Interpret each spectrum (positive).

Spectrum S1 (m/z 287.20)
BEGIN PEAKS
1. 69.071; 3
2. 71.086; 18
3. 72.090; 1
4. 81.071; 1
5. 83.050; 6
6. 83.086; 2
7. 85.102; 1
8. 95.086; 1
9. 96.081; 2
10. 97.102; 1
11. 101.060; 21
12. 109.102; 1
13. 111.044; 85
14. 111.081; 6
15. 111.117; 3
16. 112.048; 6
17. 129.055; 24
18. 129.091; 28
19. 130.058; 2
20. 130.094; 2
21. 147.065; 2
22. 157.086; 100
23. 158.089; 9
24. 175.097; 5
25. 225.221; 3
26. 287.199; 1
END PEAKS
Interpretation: Low-mass fragments fit 129.091 C7H13O2+, 111.081 C7H11O+, 111.044 C6H7O2+, 101.060 C5H9O2+, 83.050 C5H7O+, 71.086 C5H11+. No confident formula. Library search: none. RT 33.3 min.

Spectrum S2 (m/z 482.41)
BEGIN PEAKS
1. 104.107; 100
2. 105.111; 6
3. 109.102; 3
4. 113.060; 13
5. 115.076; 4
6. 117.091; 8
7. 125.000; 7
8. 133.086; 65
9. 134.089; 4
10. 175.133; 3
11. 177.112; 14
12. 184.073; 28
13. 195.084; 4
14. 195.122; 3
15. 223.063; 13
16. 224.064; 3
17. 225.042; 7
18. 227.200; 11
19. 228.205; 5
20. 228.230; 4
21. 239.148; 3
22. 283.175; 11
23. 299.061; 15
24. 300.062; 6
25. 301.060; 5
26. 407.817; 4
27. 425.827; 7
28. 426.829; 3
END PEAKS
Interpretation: Low-mass fragments fit 117.091 C6H13O2+, 113.060 C6H9O2+, 104.107 C5H14NO+. Commonly read as 104.107 (choline), though other structures fit. No confident formula. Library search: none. RT 33.3 min.

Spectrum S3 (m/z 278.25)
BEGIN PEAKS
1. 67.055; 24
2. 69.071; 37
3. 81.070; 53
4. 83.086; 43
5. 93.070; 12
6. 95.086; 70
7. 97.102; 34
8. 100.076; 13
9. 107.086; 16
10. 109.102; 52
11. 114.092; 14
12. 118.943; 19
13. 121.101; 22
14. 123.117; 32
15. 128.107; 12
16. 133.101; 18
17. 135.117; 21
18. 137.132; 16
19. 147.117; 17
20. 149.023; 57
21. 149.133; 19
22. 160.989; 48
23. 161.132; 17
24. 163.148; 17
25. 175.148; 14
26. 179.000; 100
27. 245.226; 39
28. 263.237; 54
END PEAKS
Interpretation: Low-mass fragments fit 123.117 C9H15+, 121.101 C9H13+, 114.092 C6H12NO+, 109.102 C8H13+, 107.086 C8H11+, 100.076 C5H10NO+, 97.102 C7H13+, 95.086 C7H11+, 93.070 C7H9+, 83.086 C6H11+, 81.070 C6H9+, 69.071 C5H9+, 67.055 C5H7+. No confident formula. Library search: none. RT 33.3 min.

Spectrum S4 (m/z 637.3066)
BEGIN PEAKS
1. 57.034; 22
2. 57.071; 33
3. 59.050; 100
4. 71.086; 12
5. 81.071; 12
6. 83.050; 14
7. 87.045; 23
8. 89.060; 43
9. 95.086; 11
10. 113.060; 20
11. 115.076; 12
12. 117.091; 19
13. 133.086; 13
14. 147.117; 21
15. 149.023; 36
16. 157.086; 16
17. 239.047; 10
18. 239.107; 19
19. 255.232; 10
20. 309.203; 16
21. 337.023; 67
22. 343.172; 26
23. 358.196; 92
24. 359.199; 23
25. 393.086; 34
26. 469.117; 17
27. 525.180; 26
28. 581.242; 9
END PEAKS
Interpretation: Low-mass fragments fit 117.091 C6H13O2+, 115.076 C6H11O2+, 113.060 C6H9O2+, 95.086 C7H11+, 89.060 C4H9O2+, 87.045 C4H7O2+, 83.050 C5H7O+, 81.071 C6H9+, 71.086 C5H11+, 59.050 C3H7O+, 57.071 C4H9+, 57.034 C3H5O+. Commonly read as 89.060 (polyethylene glycol unit), though other structures fit. No confident formula. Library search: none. RT 33.3 min.

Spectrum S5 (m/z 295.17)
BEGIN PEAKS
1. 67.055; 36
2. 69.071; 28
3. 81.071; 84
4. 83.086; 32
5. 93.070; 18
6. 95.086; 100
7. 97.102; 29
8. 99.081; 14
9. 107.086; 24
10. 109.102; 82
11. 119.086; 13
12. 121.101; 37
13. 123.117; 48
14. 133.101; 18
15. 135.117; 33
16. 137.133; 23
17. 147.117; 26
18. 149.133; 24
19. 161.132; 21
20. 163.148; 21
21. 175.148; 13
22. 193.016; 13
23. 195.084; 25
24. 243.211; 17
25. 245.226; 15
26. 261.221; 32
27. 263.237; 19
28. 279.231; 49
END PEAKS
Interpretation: Low-mass fragments fit 149.133 C11H17+, 137.133 C10H17+, 135.117 C10H15+, 123.117 C9H15+, 121.101 C9H13+, 119.086 C9H11+, 109.102 C8H13+, 107.086 C8H11+, 99.081 C6H11O+, 97.102 C7H13+, 95.086 C7H11+, 93.070 C7H9+, 83.086 C6H11+, 81.071 C6H9+, 69.071 C5H9+, 67.055 C5H7+. No confident formula. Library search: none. RT 33.3 min.

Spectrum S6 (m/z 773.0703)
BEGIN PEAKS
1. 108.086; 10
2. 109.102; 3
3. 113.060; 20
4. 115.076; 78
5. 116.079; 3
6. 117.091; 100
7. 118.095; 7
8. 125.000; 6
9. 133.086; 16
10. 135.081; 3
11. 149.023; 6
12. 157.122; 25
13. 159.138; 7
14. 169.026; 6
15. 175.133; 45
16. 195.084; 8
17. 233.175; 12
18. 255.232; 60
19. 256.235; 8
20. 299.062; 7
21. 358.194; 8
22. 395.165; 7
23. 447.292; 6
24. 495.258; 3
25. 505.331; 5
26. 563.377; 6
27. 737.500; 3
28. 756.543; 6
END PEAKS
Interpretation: Low-mass fragments fit 117.091 C6H13O2+, 115.076 C6H11O2+, 113.060 C6H9O2+. No confident formula. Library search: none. RT 33.3 min.

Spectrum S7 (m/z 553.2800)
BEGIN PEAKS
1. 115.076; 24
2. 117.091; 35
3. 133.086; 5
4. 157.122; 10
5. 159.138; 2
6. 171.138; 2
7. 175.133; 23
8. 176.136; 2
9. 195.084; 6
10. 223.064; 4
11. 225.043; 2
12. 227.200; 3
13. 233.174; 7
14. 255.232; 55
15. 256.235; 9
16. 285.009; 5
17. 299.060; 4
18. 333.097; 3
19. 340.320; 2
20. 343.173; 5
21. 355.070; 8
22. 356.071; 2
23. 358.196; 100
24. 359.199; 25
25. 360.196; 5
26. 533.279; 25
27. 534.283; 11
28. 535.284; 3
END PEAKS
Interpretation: Low-mass fragments fit 117.091 C6H13O2+, 115.076 C6H11O2+. No confident formula. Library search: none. RT 33.3 min.

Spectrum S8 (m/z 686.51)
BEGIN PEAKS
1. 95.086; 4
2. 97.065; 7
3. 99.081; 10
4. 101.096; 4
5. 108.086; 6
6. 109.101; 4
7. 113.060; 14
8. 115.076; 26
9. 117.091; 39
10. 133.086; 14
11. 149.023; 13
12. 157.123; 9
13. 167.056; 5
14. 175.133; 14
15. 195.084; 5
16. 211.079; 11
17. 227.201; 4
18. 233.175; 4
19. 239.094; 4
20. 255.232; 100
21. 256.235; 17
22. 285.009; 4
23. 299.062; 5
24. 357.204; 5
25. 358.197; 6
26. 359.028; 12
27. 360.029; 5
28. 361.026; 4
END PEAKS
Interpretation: Low-mass fragments fit 117.091 C6H13O2+, 115.076 C6H11O2+, 113.060 C6H9O2+, 99.081 C6H11O+, 97.065 C6H9O+. No confident formula. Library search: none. RT 33.3 min.

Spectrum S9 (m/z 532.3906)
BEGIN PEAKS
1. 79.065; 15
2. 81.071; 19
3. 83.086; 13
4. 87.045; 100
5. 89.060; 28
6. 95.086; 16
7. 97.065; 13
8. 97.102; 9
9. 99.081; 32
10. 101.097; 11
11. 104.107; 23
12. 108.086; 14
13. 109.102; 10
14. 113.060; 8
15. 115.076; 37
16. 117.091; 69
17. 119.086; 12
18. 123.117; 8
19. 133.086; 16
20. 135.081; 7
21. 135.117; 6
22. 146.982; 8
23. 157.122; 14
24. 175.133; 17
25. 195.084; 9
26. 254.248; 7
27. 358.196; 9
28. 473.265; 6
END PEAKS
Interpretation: Low-mass fragments fit 135.117 C10H15+, 135.081 C9H11O+, 123.117 C9H15+, 119.086 C9H11+, 117.091 C6H13O2+, 115.076 C6H11O2+, 113.060 C6H9O2+, 109.102 C8H13+, 104.107 C5H14NO+, 101.097 C6H13O+, 99.081 C6H11O+, 97.102 C7H13+, 97.065 C6H9O+, 95.086 C7H11+, 89.060 C4H9O2+, 87.045 C4H7O2+, 83.086 C6H11+, 81.071 C6H9+. Commonly read as 104.107 (choline), 89.060 (polyethylene glycol unit), though other structures fit. No confident formula. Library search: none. RT 33.3 min.

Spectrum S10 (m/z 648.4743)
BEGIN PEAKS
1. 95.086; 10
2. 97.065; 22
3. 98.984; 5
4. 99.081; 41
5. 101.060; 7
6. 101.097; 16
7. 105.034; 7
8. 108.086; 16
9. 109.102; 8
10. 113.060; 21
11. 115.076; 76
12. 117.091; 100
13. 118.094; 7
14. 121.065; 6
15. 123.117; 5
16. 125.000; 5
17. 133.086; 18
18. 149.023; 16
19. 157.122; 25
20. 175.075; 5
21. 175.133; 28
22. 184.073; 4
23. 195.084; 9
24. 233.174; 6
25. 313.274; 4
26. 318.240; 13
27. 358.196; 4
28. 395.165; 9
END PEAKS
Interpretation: Low-mass fragments fit 121.065 C8H9O+, 117.091 C6H13O2+, 115.076 C6H11O2+, 113.060 C6H9O2+, 109.102 C8H13+, 101.097 C6H13O+, 101.060 C5H9O2+, 99.081 C6H11O+, 97.065 C6H9O+, 95.086 C7H11+. No confident formula. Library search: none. RT 33.4 min.

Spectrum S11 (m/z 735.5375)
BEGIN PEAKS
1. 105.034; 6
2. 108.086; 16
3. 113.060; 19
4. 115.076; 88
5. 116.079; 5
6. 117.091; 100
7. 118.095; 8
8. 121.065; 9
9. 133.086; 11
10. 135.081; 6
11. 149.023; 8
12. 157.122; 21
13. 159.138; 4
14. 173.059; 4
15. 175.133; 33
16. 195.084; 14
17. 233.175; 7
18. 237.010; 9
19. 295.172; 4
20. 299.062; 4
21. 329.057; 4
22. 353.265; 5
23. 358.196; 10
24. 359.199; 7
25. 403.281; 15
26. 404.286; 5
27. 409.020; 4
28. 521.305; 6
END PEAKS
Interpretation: Low-mass fragments fit 121.065 C8H9O+, 117.091 C6H13O2+, 115.076 C6H11O2+, 113.060 C6H9O2+. No confident formula. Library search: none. RT 33.4 min.

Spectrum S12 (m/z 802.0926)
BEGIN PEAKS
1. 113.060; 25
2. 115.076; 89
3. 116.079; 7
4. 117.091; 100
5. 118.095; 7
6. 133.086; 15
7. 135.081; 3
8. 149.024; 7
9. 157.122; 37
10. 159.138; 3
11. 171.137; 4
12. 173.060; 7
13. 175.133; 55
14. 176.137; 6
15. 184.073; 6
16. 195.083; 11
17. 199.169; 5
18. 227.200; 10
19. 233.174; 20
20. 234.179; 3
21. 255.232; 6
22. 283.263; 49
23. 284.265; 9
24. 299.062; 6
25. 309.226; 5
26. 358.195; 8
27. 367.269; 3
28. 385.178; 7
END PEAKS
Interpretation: Low-mass fragments fit 117.091 C6H13O2+, 115.076 C6H11O2+, 113.060 C6H9O2+. No confident formula. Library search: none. RT 33.4 min.

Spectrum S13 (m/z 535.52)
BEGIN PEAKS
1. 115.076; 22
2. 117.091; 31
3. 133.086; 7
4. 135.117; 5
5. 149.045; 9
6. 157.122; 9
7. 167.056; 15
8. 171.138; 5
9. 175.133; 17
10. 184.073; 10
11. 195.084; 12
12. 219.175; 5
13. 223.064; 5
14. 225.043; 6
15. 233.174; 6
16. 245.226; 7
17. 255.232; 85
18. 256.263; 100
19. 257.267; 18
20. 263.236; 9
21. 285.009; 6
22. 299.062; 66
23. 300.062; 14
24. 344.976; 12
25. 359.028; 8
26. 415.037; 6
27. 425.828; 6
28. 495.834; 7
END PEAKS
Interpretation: Low-mass fragments fit 149.045 C5H9O5+, 117.091 C6H13O2+, 115.076 C6H11O2+. No confident formula. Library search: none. RT 33.4 min.

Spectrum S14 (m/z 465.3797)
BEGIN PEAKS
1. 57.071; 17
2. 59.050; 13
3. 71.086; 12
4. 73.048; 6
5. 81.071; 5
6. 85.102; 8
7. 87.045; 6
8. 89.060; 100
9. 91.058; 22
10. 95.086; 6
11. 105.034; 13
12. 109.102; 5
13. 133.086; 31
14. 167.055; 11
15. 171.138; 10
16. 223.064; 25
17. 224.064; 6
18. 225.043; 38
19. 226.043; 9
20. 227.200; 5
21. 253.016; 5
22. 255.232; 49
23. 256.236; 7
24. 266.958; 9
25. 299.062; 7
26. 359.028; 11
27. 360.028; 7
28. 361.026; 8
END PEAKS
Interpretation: Low-mass fragments fit 95.086 C7H11+, 89.060 C4H9O2+, 87.045 C4H7O2+, 85.102 C6H13+, 81.071 C6H9+, 71.086 C5H11+, 59.050 C3H7O+, 57.071 C4H9+. Commonly read as 89.060 (polyethylene glycol unit), though other structures fit. No confident formula. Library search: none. RT 33.4 min.

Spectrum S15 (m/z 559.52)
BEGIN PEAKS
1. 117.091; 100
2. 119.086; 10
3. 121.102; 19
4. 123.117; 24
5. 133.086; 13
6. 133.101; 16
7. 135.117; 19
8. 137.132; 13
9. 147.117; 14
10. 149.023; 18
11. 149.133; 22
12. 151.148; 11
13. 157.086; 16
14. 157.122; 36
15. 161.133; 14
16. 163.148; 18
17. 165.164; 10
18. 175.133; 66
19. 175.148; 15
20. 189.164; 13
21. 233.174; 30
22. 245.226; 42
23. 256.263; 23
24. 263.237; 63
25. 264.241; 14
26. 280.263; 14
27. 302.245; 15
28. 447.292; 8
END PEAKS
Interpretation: Low-mass fragments fit 165.164 C12H21+, 161.133 C12H17+, 151.148 C11H19+, 149.133 C11H17+, 135.117 C10H15+, 123.117 C9H15+, 121.102 C9H13+, 119.086 C9H11+, 117.091 C6H13O2+. No confident formula. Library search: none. RT 33.4 min.

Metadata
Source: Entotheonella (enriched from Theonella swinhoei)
MS platform: Q Exactive
Study design: Extracts of the marine sponge Theonella swinhoei (yellow chemotype) were compared with extracts of Entotheonella-enriched cell fractions obtained by differential centrifugation. The aim was to show which sponge natural products are associated with the Entotheonella symbiont.
Title: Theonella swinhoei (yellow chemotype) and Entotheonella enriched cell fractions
